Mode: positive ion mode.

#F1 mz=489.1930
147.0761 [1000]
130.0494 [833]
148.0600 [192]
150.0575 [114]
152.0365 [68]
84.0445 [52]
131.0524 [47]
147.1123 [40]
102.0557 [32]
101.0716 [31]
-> Small ions: 147.0761 C5H11N2O3+, 130.0494 C5H8NO3+, 84.0445 C4H6NO+. RT = 0.3 min

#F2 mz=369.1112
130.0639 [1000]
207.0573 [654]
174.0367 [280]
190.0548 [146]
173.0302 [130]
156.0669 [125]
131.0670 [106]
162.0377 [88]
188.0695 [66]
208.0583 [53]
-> Ion formula C16H21N2O6S+; adduct and structure open. RT = 1.0 min

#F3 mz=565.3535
467.3766 [1000]
468.3785 [344]
109.1021 [280] C8H13+
229.1436 [220] C12H21O4+
313.2745 [212] C19H37O3+
155.0104 [209] C3H8O5P+
173.1185 [173]
155.1078 [147]
239.2372 [115] C16H31O+
95.0852 [77] C7H11+
-> Ion formula C28H54O9P+; adduct and structure open. Confidence 1.00. RT = 8.7 min

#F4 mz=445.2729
155.0105 [1000] C3H8O5P+
183.0421 [786] C5H12O5P+
98.9837 [356] H4O4P+
156.0126 [77]
324.3290 [59]
99.0024 [52]
184.0430 [47]
81.0732 [43]
263.2355 [43] C18H31O+ (loss of C5H11O5P)
-> Ion formula probably C23H42O6P+. This ion alone may not settle the call. Confidence 0.83. RT = 7.5 min

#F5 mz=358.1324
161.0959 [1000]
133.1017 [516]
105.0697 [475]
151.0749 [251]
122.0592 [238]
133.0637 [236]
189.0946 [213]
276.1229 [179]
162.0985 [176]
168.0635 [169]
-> Small ions: 133.1017 C10H13+, 105.0697 C8H9+. RT = 3.8 min

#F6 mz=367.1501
130.0647 [1000] C9H8N+
207.0581 [494]
188.0719 [282]
146.0612 [246]
174.0349 [210]
173.0299 [161]
190.0574 [122]
332.1178 [109]
156.0760 [91]
162.0360 [80]
-> [M+H]+ of C17H22N2O7; a weak lead is 1-beta-D-Glucopyranosyl-L-tryptophan, NC(Cc1cn(C2OC(CO)C(O)C(O)C2O)c2ccccc12)C(=O)O or something close to it. This scan alone may not settle the call. Confidence 0.70. RT = 1.0 min.
Ranked candidates for C17H22N2O7 [M+H]+: 30% Tryptophan 2-C-mannoside, NC(Cc1c(C2OC(CO)C(O)C(O)C2O)[nH]c2ccccc12)C(=O)O | 11% O=C(O)C1Cc2c([nH]c3ccccc23)C(C(O)C(O)C(O)C(O)CO)N1 | 9% 1-beta-D-Glucopyranosyl-L-tryptophan, NC(Cc1cn(C2OC(CO)C(O)C(O)C2O)c2ccccc12)C(=O)O | 50% something else

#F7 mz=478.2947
335.2572 [1000] C21H35O3+ (loss of C2H10NO4P)
339.2904 [403] C21H39O3+ (loss of C2H6NO4P)
336.2612 [230]
148.9971 [158]
95.0865 [130] C7H11+
127.0165 [113] C2H8O4P+
109.1017 [69] C8H13+
340.2954 [66]
135.1168 [63] C10H15+
183.0416 [63] C5H12O5P+
-> [M+NH4]+ of C23H41O7P; a weak lead is CCC=CCC=CCC=CCCCCCCCC(=O)OCC(O)COP(=O)(O)OCC or something close to it. Confidence 0.54. RT = 7.1 min.
Ranked candidates for C23H41O7P [M+NH4]+: 54% CCC=CCC=CCC=CCCCCCCCC(=O)OCC(O)COP(=O)(O)OCC | 46% something else

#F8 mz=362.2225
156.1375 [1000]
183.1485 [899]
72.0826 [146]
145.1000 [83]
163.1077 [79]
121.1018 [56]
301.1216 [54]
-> Ranked ion formulas (unconfirmed): C23H28N3O+ 0.81. Top candidate: [M+H]+ of C23H27N3O. Assuming C23H28N3O+: assigned ions: 183.1485 C10H19N2O+, 156.1375 C9H18NO+, 145.1000 C11H13+, 121.1018 C9H13+. RT = 4.1 min

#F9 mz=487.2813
487.2829 [1000] C23H45NaO7P+ precursor
148.9978 [401] C2H7NaO4P+
339.2928 [280]
223.0405 [139]
379.2859 [89] C23H39O4+ (loss of H6NaO3P)
469.2731 [74]
111.1162 [49] C8H15+
176.9922 [47] C3H7NaO5P+
441.2403 [45] C21H39NaO6P+ (loss of C2H6O)
-> C23H45NaO7P+; most likely C23H45O7P as [M+Na]+. No structure assigned. Likely class: Glycerophospholipids. Confidence 0.93. RT = 8.1 min.
Ranked candidates for C23H45O7P [M+Na]+: 30% CCCCCCCCC=CCCCCCCCC(=O)OCC(O)COP(=O)(O)OCC | 22% CCCCCCCCC=CCCCCCCCC(=O)OCC(O)COP(=O)(OC)OC | 48% something else

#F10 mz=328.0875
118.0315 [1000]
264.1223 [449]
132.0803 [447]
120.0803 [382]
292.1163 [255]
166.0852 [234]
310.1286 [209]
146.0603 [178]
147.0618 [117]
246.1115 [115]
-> Small ions: 120.0803 C8H10N+. Possible markers: 120.0803 (phenylalanine immonium). RT = 0.5 min

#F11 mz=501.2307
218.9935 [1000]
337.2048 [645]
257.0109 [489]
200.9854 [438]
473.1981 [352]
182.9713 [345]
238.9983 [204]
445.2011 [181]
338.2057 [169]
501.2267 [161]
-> Mass differences fit C2H4 to 473.1981. RT = 7.5 min

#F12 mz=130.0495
84.0444 [1000] C4H6NO+ (loss of CH2O2)
84.0816 [510]
85.0480 [155]
130.0503 [116] C5H8NO3+ precursor
84.0651 [109]
70.0717 [52]
-> C5H8NO3+; most likely C5H7NO3 as [M+H]+. No structure assigned. Confidence 0.81. RT = 0.3 min.
Ranked candidates for C5H7NO3 [M+H]+: 11% Pyroglutamic acid, O=C1CCC(C(=O)O)N1 | 89% something else

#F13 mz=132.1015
86.0969 [1000] C5H12N+ (loss of CH2O2)
69.0707 [157] C5H9+ (loss of CH5NO2)
84.0452 [131] C4H6NO+ (loss of C2H8O)
87.0995 [54]
-> [M+H]+ of C6H13NO2; a weak lead is Leucine, CC(C)CC(N)C(=O)O or something close to it. Likely class: Carboxylic acids and derivatives. Confidence 0.63. RT = 0.4 min.
Ranked candidates for C6H13NO2 [M+H]+: 63% Leucine, CC(C)CC(N)C(=O)O | 5% Isoleucine, CCC(C)C(N)C(=O)O | 32% something else

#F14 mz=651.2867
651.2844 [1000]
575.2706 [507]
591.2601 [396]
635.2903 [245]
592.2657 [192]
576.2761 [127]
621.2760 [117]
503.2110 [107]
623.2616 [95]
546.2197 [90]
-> Mass differences fit CH2O to 621.2760. RT = 8.3 min

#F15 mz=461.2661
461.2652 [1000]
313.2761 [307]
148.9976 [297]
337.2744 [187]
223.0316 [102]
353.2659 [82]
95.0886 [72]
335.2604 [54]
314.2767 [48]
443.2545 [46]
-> Ion formula probably C21H43NaO7P+. This scan alone may not settle the call. RT = 7.9 min

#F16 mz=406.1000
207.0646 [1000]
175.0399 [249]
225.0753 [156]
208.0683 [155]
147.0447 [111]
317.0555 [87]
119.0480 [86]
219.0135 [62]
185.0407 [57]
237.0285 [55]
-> Ranked ion formulas (unconfirmed): C14H21N3O9P+ 0.09. RT = 3.1 min

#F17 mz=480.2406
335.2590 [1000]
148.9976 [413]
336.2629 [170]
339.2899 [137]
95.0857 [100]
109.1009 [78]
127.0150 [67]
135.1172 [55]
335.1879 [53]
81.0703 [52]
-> Small ions: 135.1172 C10H15+, 109.1009 C8H13+, 95.0857 C7H11+, 81.0703 C6H9+. RT = 7.1 min

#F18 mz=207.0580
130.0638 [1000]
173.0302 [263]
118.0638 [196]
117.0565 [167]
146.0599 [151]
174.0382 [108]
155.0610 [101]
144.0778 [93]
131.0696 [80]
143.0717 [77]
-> Ion formula probably C10H11N2OS+. This scan alone may not settle the call. RT = 1.1 min

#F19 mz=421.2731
155.0102 [1000] C3H8O5P+
183.0417 [548] C5H12O5P+
98.9840 [236] H4O4P+
-> Ion formula probably C21H42O6P+. Confidence 0.58. RT = 7.9 min

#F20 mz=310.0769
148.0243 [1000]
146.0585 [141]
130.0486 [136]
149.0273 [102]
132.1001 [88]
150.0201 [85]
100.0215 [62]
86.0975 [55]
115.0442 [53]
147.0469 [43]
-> Mass differences fit C6H10O5 to 148.0243. Small ions: 86.0975 C5H12N+. RT = 0.5 min

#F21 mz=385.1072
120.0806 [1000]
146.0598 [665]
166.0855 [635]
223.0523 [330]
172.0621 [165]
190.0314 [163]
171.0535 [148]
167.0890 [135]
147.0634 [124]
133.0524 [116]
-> Mass differences fit C6H10O5 to 223.0523. Small ions: 120.0806 C8H10N+. Possible markers: 120.0806 (phenylalanine immonium). RT = 0.5 min

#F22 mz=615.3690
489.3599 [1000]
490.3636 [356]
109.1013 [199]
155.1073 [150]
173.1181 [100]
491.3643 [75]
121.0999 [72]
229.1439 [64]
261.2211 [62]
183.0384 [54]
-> Small ions: 155.1073 C9H15O2+, 109.1013 C8H13+. RT = 8.4 min

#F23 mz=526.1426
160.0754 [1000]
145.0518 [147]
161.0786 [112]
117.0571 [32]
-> Unassigned. RT = 4.5 min

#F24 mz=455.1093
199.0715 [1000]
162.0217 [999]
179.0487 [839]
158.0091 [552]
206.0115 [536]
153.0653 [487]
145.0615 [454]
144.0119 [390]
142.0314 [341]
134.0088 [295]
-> No annotation. RT = 3.5 min

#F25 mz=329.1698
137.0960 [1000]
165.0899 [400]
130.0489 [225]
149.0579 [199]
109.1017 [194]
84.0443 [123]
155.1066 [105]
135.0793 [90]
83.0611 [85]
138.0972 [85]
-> Small ions: 109.1017 C8H13+, 84.0443 C4H6NO+, 83.0611 C4H7N2+. RT = 3.5 min

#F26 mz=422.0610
132.0474 [1000] C5H10NOS+
180.0512 [164]
162.0390 [160] C5H8NO5+
114.0366 [130] C5H8NS+
87.0270 [91] C4H7S+
69.0343 [68] C4H5O+
85.0279 [67] C4H5O2+
147.0287 [62]
127.0354 [52]
-> [M+H]+ of C12H23NO9S3, probably 4-Methylthiobutyl glucosinolate, CSCCCCC(=NOS(=O)(=O)O)SC1OC(CO)C(O)C(O)C1O. Confidence 0.78. RT = 0.9 min.
Ranked candidates for C12H23NO9S3 [M+H]+: 78% 4-Methylthiobutyl glucosinolate, CSCCCCC(=NOS(=O)(=O)O)SC1OC(CO)C(O)C(O)C1O | 22% something else

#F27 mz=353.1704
161.0964 [1000] C11H13O+ (loss of C6H12N2O5)
133.1011 [362] C10H13+
130.0494 [351] C5H8NO3+
105.0689 [246] C8H9+
147.0741 [183]
162.0980 [175]
143.0856 [157] C11H11+
189.0903 [130] C12H13O2+ (loss of C5H12N2O4)
136.0730 [120]
181.0979 [118] C9H13N2O2+ (loss of C8H12O4)
-> C17H25N2O6+; most likely C17H24N2O6 as [M+H]+. No structure assigned. Likely class: Carboxylic acids and derivatives. Confidence 0.70. RT = 3.8 min

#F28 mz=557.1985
148.0749 [1000] C9H10NO+
146.0579 [272] C7H6N4+•
188.0694 [222]
190.0867 [176]
292.1162 [174]
160.0745 [105]
274.1113 [102]
540.1697 [99] C26H24F6N3O3+ (loss of NH3)
394.1122 [78]
186.0902 [76]
-> Ion formula probably C26H27F6N4O3+. Confidence 0.53. RT = 2.7 min

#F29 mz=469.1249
103.0580 [1000] C5H11S+
199.0716 [932] C8H11N2O4+
162.0212 [871]
179.0485 [705]
145.0609 [418] C5H9N2O3+
153.0654 [416] C7H9N2O2+
130.0496 [321] C5H8NO3+
233.0591 [309]
237.0547 [251]
144.0109 [238] C5H6NO2S+
-> C16H29N4O6S3+; most likely C16H28N4O6S3 as [M+H]+. No structure assigned. Likely class: Carboxylic acids and derivatives. Confidence 0.70. RT = 3.8 min

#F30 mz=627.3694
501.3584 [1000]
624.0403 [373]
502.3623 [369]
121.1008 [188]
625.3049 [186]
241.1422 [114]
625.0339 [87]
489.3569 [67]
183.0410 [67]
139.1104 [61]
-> Small ions: 121.1008 C9H13+. RT = 8.4 min

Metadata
Source given for the study: food metagenome
Mass spectrometer: maXis
This injection: extract: ethanol-water (19:1); material: Kohlrabi_raw; method: C18 reverse phase UHPLC, ESI positive, Bruker maXis impact HD; food category: food_source_plant; setting: solid material, frozen
Dataset: GFOP - Food - Beverage - Data set 1
MassIVE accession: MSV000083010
